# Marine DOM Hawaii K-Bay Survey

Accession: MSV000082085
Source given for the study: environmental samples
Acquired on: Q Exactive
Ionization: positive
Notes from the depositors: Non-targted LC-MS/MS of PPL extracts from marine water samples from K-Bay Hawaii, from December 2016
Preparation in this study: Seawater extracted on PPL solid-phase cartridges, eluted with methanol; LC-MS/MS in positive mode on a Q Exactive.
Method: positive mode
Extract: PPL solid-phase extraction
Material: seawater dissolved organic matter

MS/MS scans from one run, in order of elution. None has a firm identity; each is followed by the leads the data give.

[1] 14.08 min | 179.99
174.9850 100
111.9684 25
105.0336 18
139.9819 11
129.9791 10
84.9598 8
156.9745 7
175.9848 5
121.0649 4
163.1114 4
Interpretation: Reads as inorganic or metal-containing ion.

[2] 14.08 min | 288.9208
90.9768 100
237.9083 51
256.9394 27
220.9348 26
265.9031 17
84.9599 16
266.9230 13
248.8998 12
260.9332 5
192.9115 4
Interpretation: Reads as inorganic or metal-containing ion.

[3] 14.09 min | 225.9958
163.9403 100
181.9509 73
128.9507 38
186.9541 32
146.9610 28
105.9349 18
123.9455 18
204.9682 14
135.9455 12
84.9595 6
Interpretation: Reads as inorganic or metal-containing ion.
